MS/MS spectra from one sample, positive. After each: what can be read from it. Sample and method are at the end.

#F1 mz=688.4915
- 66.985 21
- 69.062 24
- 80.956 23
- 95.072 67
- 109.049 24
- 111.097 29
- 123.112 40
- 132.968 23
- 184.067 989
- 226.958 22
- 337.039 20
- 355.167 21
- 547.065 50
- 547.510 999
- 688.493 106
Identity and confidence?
Tentative composition C37H71NO8P+. RT = 1400 s

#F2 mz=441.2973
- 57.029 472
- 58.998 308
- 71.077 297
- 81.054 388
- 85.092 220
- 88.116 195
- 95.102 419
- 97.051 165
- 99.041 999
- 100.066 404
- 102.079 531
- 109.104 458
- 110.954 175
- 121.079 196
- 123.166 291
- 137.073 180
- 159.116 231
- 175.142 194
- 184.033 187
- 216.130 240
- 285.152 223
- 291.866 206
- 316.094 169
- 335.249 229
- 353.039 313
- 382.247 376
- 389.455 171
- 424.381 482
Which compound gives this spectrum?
[M+Na]+ of C26H42O4; best candidate, uncertain: Maxacalcitol, C=C1C(=CC=C2CCCC3(C)C2CCC3C(C)OCCC(C)(C)O)CC(O)CC1O. Much of the strong signal is not assigned to this ion. RT = 1417 s

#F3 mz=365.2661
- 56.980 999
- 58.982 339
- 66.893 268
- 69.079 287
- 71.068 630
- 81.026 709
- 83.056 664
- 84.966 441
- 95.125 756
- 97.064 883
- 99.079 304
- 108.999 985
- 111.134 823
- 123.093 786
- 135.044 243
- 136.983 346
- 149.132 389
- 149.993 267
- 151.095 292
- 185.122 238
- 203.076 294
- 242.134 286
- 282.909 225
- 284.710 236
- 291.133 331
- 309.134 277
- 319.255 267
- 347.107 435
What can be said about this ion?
Formula: undetermined. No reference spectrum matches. RT = 1417 s

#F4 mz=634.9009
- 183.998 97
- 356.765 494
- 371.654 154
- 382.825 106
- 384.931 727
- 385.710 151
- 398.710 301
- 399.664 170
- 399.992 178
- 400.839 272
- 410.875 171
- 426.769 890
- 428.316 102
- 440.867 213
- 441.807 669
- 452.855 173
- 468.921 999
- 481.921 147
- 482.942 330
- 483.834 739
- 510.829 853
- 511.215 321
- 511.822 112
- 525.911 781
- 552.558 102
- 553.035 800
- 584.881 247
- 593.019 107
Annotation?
Reads as inorganic or metal-containing ion. RT = 1419 s

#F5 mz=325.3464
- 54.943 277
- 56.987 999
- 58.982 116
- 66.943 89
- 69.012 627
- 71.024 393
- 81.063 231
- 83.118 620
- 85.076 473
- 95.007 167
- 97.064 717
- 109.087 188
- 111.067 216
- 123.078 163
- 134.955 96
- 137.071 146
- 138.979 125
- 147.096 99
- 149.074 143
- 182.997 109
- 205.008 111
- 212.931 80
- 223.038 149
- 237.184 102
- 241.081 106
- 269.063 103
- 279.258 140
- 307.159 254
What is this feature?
Formula: undetermined. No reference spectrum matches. RT = 1418 s

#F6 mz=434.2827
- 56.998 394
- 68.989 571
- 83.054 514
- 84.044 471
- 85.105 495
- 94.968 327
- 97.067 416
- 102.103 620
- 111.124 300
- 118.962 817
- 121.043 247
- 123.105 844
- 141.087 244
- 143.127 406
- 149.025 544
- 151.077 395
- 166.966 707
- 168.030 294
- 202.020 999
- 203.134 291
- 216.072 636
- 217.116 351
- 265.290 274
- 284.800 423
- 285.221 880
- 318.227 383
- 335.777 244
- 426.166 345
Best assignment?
Formula: undetermined. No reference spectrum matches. RT = 1416 s

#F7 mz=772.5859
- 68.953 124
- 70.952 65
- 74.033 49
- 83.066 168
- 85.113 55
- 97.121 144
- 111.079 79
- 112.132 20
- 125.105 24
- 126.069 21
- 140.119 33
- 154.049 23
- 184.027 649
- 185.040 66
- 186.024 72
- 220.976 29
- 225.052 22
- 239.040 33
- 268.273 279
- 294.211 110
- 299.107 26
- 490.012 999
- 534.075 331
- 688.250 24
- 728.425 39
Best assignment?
Tentative composition C43H83NO8P+. Much of the strong signal is not assigned to this ion. RT = 1409 s

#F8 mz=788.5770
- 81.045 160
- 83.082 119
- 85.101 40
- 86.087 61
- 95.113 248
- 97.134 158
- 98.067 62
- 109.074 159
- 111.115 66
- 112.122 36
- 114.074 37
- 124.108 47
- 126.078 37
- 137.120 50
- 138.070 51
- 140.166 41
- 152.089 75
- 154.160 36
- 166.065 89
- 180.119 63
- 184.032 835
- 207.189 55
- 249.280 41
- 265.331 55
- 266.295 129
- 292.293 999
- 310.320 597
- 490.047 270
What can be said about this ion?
Formula: undetermined. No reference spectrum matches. RT = 1409 s

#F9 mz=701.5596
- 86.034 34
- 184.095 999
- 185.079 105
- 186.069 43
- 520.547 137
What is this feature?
Tentative composition C39H78N2O6P+. This ion alone may not settle the call. RT = 1407 s

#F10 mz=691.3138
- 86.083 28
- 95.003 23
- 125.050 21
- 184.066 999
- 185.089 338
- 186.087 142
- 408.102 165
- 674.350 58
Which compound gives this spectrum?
Tentative formulas, best first: C35H46F3N4O5S+ 0.10. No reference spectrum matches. RT = 1407 s

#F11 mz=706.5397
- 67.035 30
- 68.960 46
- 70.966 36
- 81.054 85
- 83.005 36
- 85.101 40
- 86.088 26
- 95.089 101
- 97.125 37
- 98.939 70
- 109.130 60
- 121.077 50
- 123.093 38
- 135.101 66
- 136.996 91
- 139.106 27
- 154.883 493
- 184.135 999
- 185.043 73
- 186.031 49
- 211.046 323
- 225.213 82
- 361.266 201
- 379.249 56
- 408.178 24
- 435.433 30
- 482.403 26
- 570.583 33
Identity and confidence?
Tentative composition C38H77NO8P+. A better scan would help confirm this. RT = 1423 s

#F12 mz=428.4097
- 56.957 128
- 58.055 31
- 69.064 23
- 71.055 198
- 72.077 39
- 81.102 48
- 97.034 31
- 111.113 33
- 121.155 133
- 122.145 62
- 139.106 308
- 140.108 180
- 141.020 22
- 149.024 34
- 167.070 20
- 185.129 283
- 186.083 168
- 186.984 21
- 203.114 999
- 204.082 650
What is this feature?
Tentative composition C26H54NO3+. Much of the strong signal is not assigned to this ion. RT = 1418 s

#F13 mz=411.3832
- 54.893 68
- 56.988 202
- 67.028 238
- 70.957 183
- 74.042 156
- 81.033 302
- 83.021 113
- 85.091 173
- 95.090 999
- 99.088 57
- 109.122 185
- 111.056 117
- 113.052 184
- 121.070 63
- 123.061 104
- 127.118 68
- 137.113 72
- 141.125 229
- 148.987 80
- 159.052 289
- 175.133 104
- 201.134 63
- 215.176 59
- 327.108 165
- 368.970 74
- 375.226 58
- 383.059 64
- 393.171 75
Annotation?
Tentative composition C26H51O3+. Much of the strong signal is not assigned to this ion. RT = 1413 s

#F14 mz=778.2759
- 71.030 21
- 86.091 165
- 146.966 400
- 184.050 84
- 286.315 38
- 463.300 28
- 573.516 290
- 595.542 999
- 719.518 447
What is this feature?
Tentative composition C33H48NO20+. This ion alone may not settle the call. Much of the strong signal is not assigned to this ion. RT = 1403 s

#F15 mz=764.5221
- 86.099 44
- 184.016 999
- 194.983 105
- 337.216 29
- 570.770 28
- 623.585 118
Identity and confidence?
Tentative composition C43H75NO8P+. A better scan would help confirm this. RT = 1420 s

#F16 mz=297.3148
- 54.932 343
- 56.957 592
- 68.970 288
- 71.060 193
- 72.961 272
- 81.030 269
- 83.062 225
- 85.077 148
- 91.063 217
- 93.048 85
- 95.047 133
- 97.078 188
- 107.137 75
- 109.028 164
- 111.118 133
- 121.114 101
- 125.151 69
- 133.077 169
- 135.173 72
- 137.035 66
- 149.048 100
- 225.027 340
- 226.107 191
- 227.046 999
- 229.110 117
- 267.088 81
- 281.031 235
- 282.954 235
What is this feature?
Formula: undetermined. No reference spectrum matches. RT = 1412 s

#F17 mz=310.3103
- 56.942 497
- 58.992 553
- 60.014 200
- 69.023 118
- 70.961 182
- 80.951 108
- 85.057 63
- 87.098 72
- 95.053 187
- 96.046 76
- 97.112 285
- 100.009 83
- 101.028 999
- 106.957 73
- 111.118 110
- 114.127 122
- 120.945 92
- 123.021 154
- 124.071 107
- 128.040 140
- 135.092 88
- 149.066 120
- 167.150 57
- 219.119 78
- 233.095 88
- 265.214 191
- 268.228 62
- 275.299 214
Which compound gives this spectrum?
Tentative composition C20H40NO+. Much of the strong signal is not assigned to this ion. RT = 1418 s

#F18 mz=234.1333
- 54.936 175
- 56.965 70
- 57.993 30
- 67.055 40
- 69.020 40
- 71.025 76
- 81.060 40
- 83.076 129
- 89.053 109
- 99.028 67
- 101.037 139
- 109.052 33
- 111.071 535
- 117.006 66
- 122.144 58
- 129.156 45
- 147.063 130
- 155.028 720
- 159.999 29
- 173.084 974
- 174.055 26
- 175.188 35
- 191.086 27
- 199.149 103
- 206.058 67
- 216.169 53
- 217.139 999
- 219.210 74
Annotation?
Tentative composition C10H20NO5+. A better scan would help confirm this. Much of the strong signal is not assigned to this ion. RT = 1409 s

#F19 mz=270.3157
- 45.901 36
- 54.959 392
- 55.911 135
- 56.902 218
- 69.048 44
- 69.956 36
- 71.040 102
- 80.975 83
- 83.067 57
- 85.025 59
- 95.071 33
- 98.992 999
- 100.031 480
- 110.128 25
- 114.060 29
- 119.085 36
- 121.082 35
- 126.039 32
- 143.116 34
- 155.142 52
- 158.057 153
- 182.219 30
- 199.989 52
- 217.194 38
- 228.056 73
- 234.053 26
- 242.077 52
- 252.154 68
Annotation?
Tentative composition C18H40N+. Much of the strong signal is not assigned to this ion. RT = 1406 s

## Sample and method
Species: Homo sapiens
Acquired on: Orbitrap Eclipse
Sample: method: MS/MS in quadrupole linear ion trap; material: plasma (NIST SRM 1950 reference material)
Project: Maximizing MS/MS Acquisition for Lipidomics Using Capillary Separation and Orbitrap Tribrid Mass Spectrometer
